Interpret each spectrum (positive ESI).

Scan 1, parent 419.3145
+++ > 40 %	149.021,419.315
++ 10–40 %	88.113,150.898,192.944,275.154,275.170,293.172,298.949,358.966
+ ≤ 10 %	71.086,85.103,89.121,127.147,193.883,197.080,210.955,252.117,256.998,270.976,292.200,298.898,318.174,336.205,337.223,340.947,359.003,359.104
Likely formula C26H42O4 ([M+H]+, ion C26H43O4+). Retention time: 6 s.

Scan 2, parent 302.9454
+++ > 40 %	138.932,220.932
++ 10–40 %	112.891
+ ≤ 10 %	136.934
Likely inorganic or metal-containing ion. Retention time: 21 s.

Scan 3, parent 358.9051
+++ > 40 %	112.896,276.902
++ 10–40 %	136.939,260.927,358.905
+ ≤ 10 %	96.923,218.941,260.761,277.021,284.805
Likely inorganic or metal-containing ion. Retention time: 22 s.

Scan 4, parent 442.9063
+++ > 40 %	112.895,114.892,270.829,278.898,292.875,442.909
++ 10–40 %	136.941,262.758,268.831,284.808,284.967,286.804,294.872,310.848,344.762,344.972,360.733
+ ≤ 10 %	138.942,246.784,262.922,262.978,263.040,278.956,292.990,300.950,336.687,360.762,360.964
Likely inorganic or metal-containing ion. Retention time: 22 s.

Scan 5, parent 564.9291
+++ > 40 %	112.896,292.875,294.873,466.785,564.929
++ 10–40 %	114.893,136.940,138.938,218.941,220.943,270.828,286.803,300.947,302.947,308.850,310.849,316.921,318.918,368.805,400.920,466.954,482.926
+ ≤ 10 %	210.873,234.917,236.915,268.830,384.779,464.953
Likely inorganic or metal-containing ion. Retention time: 23 s.

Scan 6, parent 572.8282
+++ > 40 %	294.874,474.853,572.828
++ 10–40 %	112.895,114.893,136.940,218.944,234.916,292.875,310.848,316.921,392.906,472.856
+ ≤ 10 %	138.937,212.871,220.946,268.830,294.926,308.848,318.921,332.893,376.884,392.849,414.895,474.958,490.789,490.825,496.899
Likely inorganic or metal-containing ion. Retention time: 23 s.

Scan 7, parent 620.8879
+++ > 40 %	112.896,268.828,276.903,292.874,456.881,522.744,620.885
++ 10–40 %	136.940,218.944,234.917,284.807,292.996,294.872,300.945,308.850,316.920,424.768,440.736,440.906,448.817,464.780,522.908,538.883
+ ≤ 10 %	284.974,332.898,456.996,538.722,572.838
Likely inorganic or metal-containing ion. Retention time: 23 s.

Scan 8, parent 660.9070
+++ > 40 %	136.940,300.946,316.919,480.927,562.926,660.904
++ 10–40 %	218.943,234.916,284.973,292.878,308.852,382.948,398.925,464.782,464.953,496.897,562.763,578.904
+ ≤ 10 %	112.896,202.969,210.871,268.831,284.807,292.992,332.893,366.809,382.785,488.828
Likely inorganic or metal-containing ion. Retention time: 23 s.

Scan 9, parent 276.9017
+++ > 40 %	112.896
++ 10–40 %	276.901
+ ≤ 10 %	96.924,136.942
Reads as salt cluster ion (C4H6O4ClNa2K2+). Retention time: 24 s.

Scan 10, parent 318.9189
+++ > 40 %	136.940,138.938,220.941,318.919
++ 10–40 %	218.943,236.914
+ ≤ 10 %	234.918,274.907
Likely inorganic or metal-containing ion. Retention time: 24 s.

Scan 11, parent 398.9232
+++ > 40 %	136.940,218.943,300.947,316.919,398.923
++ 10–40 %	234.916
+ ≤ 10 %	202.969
Likely inorganic or metal-containing ion. Retention time: 25 s.

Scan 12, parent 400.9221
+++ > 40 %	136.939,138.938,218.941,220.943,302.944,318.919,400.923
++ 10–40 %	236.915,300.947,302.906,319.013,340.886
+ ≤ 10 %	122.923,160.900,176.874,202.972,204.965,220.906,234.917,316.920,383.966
Likely inorganic or metal-containing ion. Retention time: 25 s.

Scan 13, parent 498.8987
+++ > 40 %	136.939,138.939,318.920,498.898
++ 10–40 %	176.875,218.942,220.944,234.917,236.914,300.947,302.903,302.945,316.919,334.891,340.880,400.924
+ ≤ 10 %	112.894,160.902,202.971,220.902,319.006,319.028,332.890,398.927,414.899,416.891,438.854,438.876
Likely inorganic or metal-containing ion. Retention time: 25 s.

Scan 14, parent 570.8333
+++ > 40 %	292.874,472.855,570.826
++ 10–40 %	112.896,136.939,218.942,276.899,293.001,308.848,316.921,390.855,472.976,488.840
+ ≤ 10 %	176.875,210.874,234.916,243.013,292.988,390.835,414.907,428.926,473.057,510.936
Likely inorganic or metal-containing ion. Retention time: 25 s.

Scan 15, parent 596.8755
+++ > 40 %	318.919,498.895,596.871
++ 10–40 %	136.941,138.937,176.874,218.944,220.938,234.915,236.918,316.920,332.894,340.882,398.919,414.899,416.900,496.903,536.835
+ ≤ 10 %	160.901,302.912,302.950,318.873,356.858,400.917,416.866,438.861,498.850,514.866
Likely inorganic or metal-containing ion. Retention time: 26 s.

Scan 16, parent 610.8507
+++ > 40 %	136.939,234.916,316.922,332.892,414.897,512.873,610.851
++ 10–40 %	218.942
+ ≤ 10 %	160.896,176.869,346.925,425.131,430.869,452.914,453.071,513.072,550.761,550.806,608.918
Likely inorganic or metal-containing ion. Retention time: 26 s.

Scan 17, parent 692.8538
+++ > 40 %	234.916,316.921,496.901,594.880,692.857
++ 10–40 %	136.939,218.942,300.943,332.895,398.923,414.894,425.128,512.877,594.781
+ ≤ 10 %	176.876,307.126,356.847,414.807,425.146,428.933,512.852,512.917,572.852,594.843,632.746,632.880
Likely inorganic or metal-containing ion. Retention time: 26 s.

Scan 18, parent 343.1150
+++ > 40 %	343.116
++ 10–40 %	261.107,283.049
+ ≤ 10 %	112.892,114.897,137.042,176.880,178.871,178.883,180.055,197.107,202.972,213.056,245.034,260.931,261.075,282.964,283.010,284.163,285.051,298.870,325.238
Composition C17H20NaO6+; not identified further. This ion alone may not settle the call. Retention time: 27 s.

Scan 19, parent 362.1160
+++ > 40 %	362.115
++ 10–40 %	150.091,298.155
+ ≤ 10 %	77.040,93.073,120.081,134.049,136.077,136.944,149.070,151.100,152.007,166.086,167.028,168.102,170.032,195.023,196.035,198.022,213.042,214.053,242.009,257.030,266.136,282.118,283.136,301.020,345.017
[M+H]+ of C17H19N3O4S, probably Omeprazole sulfone, COc1ccc2nc(S(=O)(=O)Cc3ncc(C)c(OC)c3C)[nH]c2c1. Class: Benzimidazoles. Retention time: 27 s.
Structure candidates for C17H19N3O4S [M+H]+, most likely first: 85% Omeprazole sulfone, COc1ccc2nc(S(=O)(=O)Cc3ncc(C)c(OC)c3C)[nH]c2c1 | 15% other
Assigned peaks: 362.115: C17H20N3O4S+ (precursor) | 298.155: C17H20N3O2+ (O2S lost) | 214.053: C9H12NO3S+ from *S(=O)(=O)Cc1ncc(C)c(OC)c1C | 213.042: C12H7NO3+• | 198.022: C8H8NO3S+ | 196.035: C7H6N3O4+ | 168.102: C9H14NO2+ | 167.028: C7H7N2OS+ | 166.086: C9H12NO2+ | 151.100: C9H13NO+• | 150.091: C9H12NO+ from *Cc1ncc(C)c(OC)c1C | 149.070: C8H9N2O+ from *c1nc2ccc(OC)cc2[nH]1 | 120.081: C8H10N+ | 77.040: C6H5+ phenyl

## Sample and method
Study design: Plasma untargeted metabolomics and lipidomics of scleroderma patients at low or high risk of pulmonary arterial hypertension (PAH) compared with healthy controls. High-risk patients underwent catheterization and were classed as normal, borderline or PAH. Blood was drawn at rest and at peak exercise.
Run type: pooled QC
Method: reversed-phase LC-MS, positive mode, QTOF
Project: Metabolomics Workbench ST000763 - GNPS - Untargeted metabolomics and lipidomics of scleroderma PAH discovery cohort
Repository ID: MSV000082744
